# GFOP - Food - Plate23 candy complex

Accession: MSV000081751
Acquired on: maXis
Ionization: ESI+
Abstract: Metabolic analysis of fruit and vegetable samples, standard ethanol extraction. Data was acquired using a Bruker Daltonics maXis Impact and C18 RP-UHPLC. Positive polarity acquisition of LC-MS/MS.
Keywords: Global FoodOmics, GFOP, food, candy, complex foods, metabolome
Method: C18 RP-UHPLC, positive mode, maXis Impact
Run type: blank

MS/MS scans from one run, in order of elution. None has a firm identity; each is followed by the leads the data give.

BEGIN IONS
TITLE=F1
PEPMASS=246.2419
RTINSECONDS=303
88.0741 7
102.0911 5 C5H12NO+ (C9H20O lost)
106.0846 11
150.9989 3
202.2134 4
228.2316 32 C14H30NO+ (H2O lost)
246.2428 100 C14H32NO2+ precursor
END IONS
The ion is C14H32NO2+. This scan alone may not settle the call. Confidence 0.98.
Chance of each structure: 2-[decyl(2-hydroxyethyl)amino]ethanol, CCCCCCCCCCN(CCO)CCO as [M+H]+, p=0.39 | Myristic acid, CCCCCCCCCCCCCC(=O)O as [M+NH4]+, p=0.11 | other, p=0.50

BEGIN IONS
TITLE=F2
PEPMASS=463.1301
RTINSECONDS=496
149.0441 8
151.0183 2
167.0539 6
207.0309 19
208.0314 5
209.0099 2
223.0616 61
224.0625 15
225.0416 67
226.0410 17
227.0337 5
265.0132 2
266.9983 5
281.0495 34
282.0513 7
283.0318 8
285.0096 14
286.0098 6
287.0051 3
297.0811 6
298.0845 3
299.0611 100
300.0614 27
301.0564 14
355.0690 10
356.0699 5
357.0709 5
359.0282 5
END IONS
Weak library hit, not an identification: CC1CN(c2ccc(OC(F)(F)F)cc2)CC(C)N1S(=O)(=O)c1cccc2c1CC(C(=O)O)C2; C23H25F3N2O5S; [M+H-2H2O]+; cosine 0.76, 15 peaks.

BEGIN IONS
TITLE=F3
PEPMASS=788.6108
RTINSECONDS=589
86.0952 2
184.0281 2
184.0720 100 C5H15NO4P+
185.0760 8
186.0757 3
491.3764 2
493.3886 2
509.3820 3
531.3745 2
785.5827 3
788.6158 10 C44H87NO8P+ precursor
END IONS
Probably PC 36:1, C44H86NO8P, as [M+H]+. This scan alone may not settle the call. Confidence 0.80.

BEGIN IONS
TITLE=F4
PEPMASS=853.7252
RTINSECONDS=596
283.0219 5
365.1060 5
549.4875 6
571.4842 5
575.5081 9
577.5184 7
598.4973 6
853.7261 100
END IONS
Tentative composition C53H98NaO6+.

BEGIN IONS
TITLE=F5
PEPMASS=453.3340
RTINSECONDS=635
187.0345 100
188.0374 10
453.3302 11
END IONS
Tentative composition C28H46NaO3+. Another ion of the same compound would help confirm this. Much of the strong signal is not assigned to this ion.

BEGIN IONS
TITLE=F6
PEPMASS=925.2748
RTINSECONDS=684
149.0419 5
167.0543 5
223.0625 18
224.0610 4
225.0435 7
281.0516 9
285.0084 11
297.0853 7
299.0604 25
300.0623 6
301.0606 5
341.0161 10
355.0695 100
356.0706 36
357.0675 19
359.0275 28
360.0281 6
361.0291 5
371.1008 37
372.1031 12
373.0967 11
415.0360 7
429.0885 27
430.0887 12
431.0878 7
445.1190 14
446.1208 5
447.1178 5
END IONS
Likely siloxane background ion. Confidence 0.95.

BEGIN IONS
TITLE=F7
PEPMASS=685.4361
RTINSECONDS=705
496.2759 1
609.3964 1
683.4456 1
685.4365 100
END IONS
Tentative composition C42H63NaO4P+. Another ion of the same compound would help confirm this.

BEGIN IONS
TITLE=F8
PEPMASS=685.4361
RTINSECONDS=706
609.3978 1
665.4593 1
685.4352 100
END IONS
Tentative composition C42H63NaO4P+. Another ion of the same compound would help confirm this.

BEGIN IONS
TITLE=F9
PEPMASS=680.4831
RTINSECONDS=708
423.2693 5
439.2030 17 C26H32O4P+
440.2017 8
452.2892 6 C25H43NO4P+
495.2660 96 C30H40O4P+ (C12H27N lost)
496.2653 34
497.2637 6
533.3253 5
551.3292 100 C34H48O4P+ (C8H19N lost)
552.3326 35
553.3425 5 C34H50O4P+ (C8H17N lost)
607.3060 10
607.3893 91 C38H56O4P+ (C4H11N lost)
608.3920 61
609.3958 8
663.4527 59 C42H64O4P+ (NH3 lost)
664.4539 32
665.4649 7
677.4871 8
678.4750 5
END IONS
[M+NH4]+ of C42H63O4P, probably Tris(2,4-di-tert-butylphenyl)phosphate, CC(C)(C)c1ccc(OP(=O)(Oc2ccc(C(C)(C)C)cc2C(C)(C)C)Oc2ccc(C(C)(C)C)cc2C(C)(C)C)c(C(C)(C)C)c1. Likely class: Organic phosphoric acids and derivatives. Confidence 0.80.
Chance of each structure for C42H63O4P [M+NH4]+: Tris(2,4-di-tert-butylphenyl)phosphate, CC(C)(C)c1ccc(OP(=O)(Oc2ccc(C(C)(C)C)cc2C(C)(C)C)Oc2ccc(C(C)(C)C)cc2C(C)(C)C)c(C(C)(C)C)c1, p=0.80 | other, p=0.20

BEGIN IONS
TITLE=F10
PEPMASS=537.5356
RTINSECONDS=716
271.2736 2
281.2938 14 C18H37N2+
282.2777 100 C18H36NO+
283.2805 20
284.2853 3
299.3046 27 C18H39N2O+
300.3158 2
535.3251 1
537.5328 3 C34H69N2O2+ precursor
END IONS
[M+H]+ of C34H68N2O2; a weak lead is N-[2-(hexadecanoylamino)ethyl]hexadecanamide, CCCCCCCCCCCCCCCC(=O)NCCNC(=O)CCCCCCCCCCCCCCC or something close to it. Likely class: Fatty Acyls. Confidence 0.68.
Chance of each structure for C34H68N2O2 [M+H]+: N-[2-(hexadecanoylamino)ethyl]hexadecanamide, CCCCCCCCCCCCCCCC(=O)NCCNC(=O)CCCCCCCCCCCCCCC, p=0.68 | other, p=0.32

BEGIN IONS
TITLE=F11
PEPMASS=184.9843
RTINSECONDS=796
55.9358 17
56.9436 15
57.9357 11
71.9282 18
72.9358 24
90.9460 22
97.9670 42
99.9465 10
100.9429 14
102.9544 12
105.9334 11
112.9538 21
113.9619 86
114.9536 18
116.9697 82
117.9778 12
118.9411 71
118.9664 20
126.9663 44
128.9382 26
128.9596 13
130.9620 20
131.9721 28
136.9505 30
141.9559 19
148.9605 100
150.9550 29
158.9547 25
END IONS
Likely inorganic or metal-containing ion. Confidence 0.80.

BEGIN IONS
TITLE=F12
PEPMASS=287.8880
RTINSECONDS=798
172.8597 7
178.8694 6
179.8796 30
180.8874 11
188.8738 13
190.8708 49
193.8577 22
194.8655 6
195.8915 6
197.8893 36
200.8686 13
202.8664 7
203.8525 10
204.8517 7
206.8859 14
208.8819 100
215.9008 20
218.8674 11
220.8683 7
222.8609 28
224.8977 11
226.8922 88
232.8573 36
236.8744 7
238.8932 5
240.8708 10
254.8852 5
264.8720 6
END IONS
Likely inorganic or metal-containing ion. Confidence 0.80.

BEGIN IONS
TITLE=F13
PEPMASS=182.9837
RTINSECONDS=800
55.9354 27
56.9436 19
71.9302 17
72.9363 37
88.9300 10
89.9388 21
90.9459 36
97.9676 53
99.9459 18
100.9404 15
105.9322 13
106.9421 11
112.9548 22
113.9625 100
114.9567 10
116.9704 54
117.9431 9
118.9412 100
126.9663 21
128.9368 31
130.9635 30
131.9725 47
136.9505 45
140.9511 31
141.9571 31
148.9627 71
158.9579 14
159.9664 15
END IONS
Likely inorganic or metal-containing ion. Confidence 0.80.
